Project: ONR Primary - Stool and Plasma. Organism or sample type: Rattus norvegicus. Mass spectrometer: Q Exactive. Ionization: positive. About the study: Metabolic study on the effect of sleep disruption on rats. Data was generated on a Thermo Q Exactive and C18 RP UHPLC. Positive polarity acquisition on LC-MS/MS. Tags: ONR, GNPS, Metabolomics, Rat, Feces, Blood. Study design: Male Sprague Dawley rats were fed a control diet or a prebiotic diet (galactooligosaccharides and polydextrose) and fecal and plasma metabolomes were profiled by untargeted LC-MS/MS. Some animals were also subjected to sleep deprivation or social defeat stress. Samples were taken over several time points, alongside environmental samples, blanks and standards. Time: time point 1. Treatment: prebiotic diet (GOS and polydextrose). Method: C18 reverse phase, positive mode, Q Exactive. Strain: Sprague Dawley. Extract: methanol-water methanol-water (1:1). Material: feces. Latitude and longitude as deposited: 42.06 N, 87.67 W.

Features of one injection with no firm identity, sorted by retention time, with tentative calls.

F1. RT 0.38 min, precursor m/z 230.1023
strong (>30%): 70.0658 [C4H8N+] 84.0813 [C5H10N+] 100.0761 [C5H10NO+] 101.0601 [C5H9O2+] 101.0794 133.0346 196.0967 204.0417 214.1071
medium (5-30%): 55.0550 [C4H7+] 70.0294 [C3H4NO+] 72.0814 [C4H10N+] 86.0970 [C5H12N+] 97.0288 [C5H5O2+] 112.0759 [C6H10NO+] 114.0916 [C6H12NO+] 116.0707 [C5H10NO2+] 128.0706 [C6H10NO2+] 130.0863 [C6H12NO2+] 132.0660 [C5H10NO3+ (loss of C5H6O2)] 149.0656 151.0451 168.1017 [C9H14NO2+ (loss of CH2O3)] 178.0256 178.0863 187.0458 203.0394 205.0376
Result: C10H16NO5+; most likely C10H15NO5 as [M+H]+. No structure assigned.

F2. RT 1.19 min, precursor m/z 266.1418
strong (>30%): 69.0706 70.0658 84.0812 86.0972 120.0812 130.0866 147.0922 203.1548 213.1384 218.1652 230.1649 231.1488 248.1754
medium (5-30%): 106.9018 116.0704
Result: Neutral losses: HCl to 230.1649. Fragments with one fitting formula: 147.0922 C9H11N2+, 130.0866 C6H12NO2+, 120.0812 C8H10N+, 116.0704 C5H10NO2+, 86.0972 C5H12N+, 84.0812 C5H10N+, 70.0658 C4H8N+, 69.0706 C5H9+. Commonly read as 120.0812 (phenylalanine immonium), 86.0972 (leucine or isoleucine immonium), 84.0812 (lysine or pipecolate immonium), though other structures fit. No formula scored well. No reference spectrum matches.

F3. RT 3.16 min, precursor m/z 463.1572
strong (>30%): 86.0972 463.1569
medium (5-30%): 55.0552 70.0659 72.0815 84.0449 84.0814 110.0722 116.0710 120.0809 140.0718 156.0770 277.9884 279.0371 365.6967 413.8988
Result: Fragments with one fitting formula: 156.0770 C6H10N3O2+, 120.0809 C8H10N+, 116.0710 C5H10NO2+, 86.0972 C5H12N+, 84.0814 C5H10N+, 84.0449 C4H6NO+, 72.0815 C4H10N+, 70.0659 C4H8N+. Commonly read as 120.0809 (phenylalanine immonium), 86.0972 (leucine or isoleucine immonium), 84.0814 (lysine or pipecolate immonium), though other structures fit. Candidate ion formulas, none certain: C19H23N6O8+ (score 0.09, explains 76%). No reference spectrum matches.

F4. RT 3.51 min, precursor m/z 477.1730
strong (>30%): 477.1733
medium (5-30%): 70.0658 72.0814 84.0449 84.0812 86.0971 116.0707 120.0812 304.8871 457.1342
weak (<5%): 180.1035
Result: Fragments with one fitting formula: 120.0812 C8H10N+, 116.0707 C5H10NO2+, 86.0971 C5H12N+, 84.0812 C5H10N+, 84.0449 C4H6NO+, 72.0814 C4H10N+, 70.0658 C4H8N+. Commonly read as 120.0812 (phenylalanine immonium), 86.0971 (leucine or isoleucine immonium), 84.0812 (lysine or pipecolate immonium), though other structures fit. No formula scored well. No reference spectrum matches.

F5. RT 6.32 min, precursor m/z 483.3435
strong (>30%): 483.3463 [C29H48NaO4+ precursor]
medium (5-30%): 84.9691 208.9723 353.2661 [C19H38NaO4+]
Result: Best ion formula, uncertain: C29H48NaO4+.
Structure candidates for C29H48O4 [M+Na]+, most likely first: 0.30 Lexacalcitol, C=C1C(=CC=C2CCCC3(C)C2CCC3C(C)OCCCC(O)(CC)CC)CC(O)CC1O | 0.70 none of these
